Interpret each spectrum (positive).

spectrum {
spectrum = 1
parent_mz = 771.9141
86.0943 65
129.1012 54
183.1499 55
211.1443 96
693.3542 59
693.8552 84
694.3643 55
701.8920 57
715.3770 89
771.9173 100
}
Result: No formula scored well. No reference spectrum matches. It comes off at 4.5 min.

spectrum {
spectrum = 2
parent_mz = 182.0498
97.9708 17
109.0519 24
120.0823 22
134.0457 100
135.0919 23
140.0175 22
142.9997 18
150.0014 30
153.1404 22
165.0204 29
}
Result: Tentatively 6-Methylthioguanine, CSc1nc(N)nc2[nH]cnc12 (C6H7N5S, [M+H]+). Much of the strong signal is not assigned to this ion. It comes off at 4.5 min.

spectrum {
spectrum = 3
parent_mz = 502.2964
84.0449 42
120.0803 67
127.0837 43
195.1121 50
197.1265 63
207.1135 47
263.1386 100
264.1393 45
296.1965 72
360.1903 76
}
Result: Small ions: 120.0803 C8H10N+, 84.0449 C4H6NO+. No formula scored well. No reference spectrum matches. It comes off at 4.5 min.

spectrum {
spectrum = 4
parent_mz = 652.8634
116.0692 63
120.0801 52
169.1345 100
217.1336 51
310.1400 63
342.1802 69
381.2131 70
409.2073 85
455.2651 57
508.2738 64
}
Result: Small ions: 120.0801 C8H10N+. No formula scored well. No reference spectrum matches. It comes off at 4.5 min.

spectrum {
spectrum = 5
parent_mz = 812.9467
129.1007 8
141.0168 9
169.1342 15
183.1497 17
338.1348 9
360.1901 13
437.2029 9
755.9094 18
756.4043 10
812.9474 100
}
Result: Small ions: 169.1342 C9H17N2O+. No formula scored well. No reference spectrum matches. It comes off at 4.6 min.

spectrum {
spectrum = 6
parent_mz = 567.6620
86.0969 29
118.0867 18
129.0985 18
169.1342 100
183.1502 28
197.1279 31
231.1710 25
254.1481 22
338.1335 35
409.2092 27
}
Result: Small ions: 169.1342 C9H17N2O+, 118.0867 C5H12NO2+, 86.0969 C5H12N+. No formula scored well. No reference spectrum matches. It comes off at 4.7 min.

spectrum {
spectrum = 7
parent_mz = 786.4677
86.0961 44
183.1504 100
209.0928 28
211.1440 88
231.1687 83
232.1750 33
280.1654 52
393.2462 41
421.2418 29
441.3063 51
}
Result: Small ions: 86.0961 C5H12N+. No formula scored well. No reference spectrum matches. It comes off at 4.7 min.

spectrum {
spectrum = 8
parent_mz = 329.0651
169.0653 51 (C12H9O+)
181.0685 19
197.0601 63 (C13H9O2+)
227.0734 31
240.0419 35 (C14H8O4+•)
253.0494 34 (C15H9O4+ (C2H4O3 lost))
255.0641 46 (C15H11O4+ (C2H2O3 lost))
283.0595 100 (C16H11O5+ (CH2O2 lost))
296.0312 79
297.0349 20
}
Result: Likely formula C17H12O7 ([M+H]+, ion C17H13O7+). It comes off at 4.7 min.

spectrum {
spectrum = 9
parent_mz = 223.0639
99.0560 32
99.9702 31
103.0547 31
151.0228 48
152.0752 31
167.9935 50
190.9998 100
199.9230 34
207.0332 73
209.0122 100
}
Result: Small ions: 103.0547 C8H7+. No formula scored well. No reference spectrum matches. It comes off at 5.0 min.

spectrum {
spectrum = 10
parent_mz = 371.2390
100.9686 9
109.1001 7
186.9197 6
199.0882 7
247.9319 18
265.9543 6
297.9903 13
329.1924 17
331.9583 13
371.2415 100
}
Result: Ion formula probably C18H36NaO6+. This scan alone may not settle the call. It comes off at 5.2 min.

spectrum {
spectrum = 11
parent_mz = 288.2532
108.0812 7 (C7H10N+)
131.0849 7 (C10H11+)
170.9629 6
173.0685 8
185.0707 9
189.0593 7
228.2332 100 (C14H30NO+ (C2H4O2 lost))
229.2343 25
231.9499 6
272.1505 10
}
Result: Ion formula probably C16H34NO3+. It comes off at 5.2 min.

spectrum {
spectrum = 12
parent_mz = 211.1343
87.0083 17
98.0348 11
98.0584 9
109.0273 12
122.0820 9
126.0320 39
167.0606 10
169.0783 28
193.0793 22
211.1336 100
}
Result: Ion formula probably C12H19O3+. This spectrum alone may not be enough to confirm it. It comes off at 5.5 min.

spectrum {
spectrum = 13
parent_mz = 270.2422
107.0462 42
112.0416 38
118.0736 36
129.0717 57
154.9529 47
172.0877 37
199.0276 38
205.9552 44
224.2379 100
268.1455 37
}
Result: Ion formula C16H32NO2+; adduct and structure open. Much of the strong signal is not assigned to this ion. It comes off at 5.5 min.

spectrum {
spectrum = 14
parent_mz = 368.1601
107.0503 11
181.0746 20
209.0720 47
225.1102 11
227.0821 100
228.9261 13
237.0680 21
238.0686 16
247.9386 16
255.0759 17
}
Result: Ion formula probably C20H22N3O4+. It comes off at 5.8 min.

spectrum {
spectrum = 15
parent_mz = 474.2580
120.9658 40
135.1157 22 (C10H15+)
149.0961 15 (C10H13O+)
164.0067 26
177.0900 30 (C11H13O2+)
205.0866 39 (C12H13O3+)
311.2565 100
312.2622 33
431.2151 57 (C19H37NaO7P+ (C2H5N lost))
432.2160 16
}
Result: Probably LPE 16:1, C21H42NO7P, as [M+Na]+. It comes off at 6.0 min.

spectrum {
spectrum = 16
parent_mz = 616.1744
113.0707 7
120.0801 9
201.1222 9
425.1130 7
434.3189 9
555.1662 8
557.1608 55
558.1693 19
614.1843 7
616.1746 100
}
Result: Small ions: 120.0801 C8H10N+, 113.0707 C5H9N2O+. No formula scored well. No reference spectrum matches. It comes off at 6.0 min.

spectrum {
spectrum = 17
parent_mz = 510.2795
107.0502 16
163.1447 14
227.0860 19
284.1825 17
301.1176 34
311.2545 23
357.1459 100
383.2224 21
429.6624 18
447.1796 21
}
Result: No formula scored well. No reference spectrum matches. It comes off at 6.1 min.

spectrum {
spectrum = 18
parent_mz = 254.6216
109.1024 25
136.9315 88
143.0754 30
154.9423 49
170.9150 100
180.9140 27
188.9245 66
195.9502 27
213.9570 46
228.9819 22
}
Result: Likely inorganic or metal-containing ion. It comes off at 6.1 min.

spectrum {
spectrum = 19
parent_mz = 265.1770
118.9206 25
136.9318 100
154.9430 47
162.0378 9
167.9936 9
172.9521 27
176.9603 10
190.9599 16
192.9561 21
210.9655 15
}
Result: No formula scored well. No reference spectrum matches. It comes off at 6.1 min.

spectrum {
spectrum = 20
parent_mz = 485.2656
136.9304 12
195.0031 18 (C3H9NaO6P+)
228.9794 9
325.2733 48 (C20H37O3+)
427.2194 15 (C20H37NaO6P+ (C3H6O lost))
443.1859 14
445.2326 100
446.2359 8
461.1975 68
462.2004 15
}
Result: Ion formula probably C23H43NaO7P+. This ion alone may not settle the call. It comes off at 6.4 min.

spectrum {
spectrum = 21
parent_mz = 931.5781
216.0647 12 (C12H10NO3+)
251.2375 7 (C17H31O+)
294.2811 9
325.2744 100
326.2791 14
448.2827 26
449.2735 7
466.2916 63 (C22H45NO7P+)
467.2974 18
}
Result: Ion formula probably C44H89N2O14P2+. Likely class: Glycerophospholipids. It comes off at 6.4 min.

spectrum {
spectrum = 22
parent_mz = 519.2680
176.9930 44 (C3H7NaO5P+)
195.0041 100
269.0403 14
325.2734 77 (C20H37O3+)
326.2762 16
365.2676 10
427.2227 10
445.2332 9
479.2706 12
519.2665 61 (precursor)
}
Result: Likely formula C23H45O9P ([M+Na]+, ion C23H45NaO9P+). Likely class: Glycerophospholipids. It comes off at 6.6 min.

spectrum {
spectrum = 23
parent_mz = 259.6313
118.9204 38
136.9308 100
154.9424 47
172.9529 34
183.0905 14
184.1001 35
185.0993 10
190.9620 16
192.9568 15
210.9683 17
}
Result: Likely inorganic or metal-containing ion. It comes off at 6.7 min.

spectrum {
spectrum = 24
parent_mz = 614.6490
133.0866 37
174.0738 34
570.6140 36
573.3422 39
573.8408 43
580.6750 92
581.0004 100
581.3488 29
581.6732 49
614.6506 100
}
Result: Small ions: 133.0866 C6H13O3+. No formula scored well. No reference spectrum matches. It comes off at 6.8 min.

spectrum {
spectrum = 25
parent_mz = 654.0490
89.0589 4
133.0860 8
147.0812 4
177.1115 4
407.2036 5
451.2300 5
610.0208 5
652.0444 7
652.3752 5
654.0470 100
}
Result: Small ions: 133.0860 C6H13O3+, 89.0589 C4H9O2+. No formula scored well. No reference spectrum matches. It comes off at 6.9 min.

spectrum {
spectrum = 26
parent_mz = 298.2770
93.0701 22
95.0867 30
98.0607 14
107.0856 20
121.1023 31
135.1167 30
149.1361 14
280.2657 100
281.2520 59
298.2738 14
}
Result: Precursor loses H2O to 280.2657. Small ions: 98.0607 C5H8NO+, 93.0701 C7H9+. No formula scored well. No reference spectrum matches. It comes off at 6.9 min.

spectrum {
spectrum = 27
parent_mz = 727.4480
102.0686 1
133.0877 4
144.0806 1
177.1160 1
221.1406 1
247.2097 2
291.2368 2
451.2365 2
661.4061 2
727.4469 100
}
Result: Small ions: 144.0806 C10H10N+. No formula scored well. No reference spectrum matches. It comes off at 7.0 min.

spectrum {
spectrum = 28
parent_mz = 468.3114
107.0851 10 (C8H11+)
134.0606 22 (C8H8NO+)
135.1181 8
150.0556 100 (C8H8NO2+)
151.0584 10
190.0876 11
432.2896 22 (C29H38NO2+ (2 H2O lost))
433.2901 9
450.2992 14 (C29H40NO3+ (H2O lost))
465.3086 12
}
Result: Likely formula C29H41NO4 ([M+H]+, ion C29H42NO4+). Likely class: Prenol lipids. It comes off at 7.2 min.
Chance of each structure for C29H41NO4 [M+H]+: Xanthomonic acid, CC(=CCCC(C)=CCc1cc(C(=O)O)ccc1N)CCC=C(C)CCC=C(C)CCC(=O)O (0.48) | none of these (0.52)

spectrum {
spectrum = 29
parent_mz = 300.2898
81.0707 10 (C6H9+)
85.1015 14 (C6H13+)
95.0850 32 (C7H11+)
96.0871 10
109.1006 29 (C8H13+)
133.1054 14
147.1195 13
282.2780 100 (C18H36NO+ (H2O lost))
283.2648 60
284.2671 23
}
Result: Likely Palmitoylethanolamide, CCCCCCCCCCCCCCCC(=O)NCCO or a close isomer (C18H37NO2, [M+H]+). Likely class: Organonitrogen compounds. It comes off at 7.4 min.
Chance of each structure for C18H37NO2 [M+H]+: Palmitoylethanolamide, CCCCCCCCCCCCCCCC(=O)NCCO (0.35) | none of these (0.65)

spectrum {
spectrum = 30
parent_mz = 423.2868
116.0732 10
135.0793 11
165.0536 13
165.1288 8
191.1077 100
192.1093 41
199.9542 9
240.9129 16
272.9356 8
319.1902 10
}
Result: Ion formula probably C28H39O3+. This scan alone may not settle the call. It comes off at 7.6 min.

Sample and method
Organisms in the study include: Staphylococcus aureus, Staphylococcus haemolyticus, Acinetobacter pittii, Pantoea conspicua
Instrument: maXis
Study design: Bacterial isolates from the International Space Station were extracted with 50% methanol and profiled by C18 LC-MS/MS in positive mode. The study pairs metabolomic data with metagenomes of each isolate. Runs include isolate samples, solvent and resuspension buffer blanks.
Extract: 50% methanol
Material: bacterial isolate extract
Method: C18 reversed phase, positive mode, maXis Impact
Project: Metabolome vs Metagenome Project
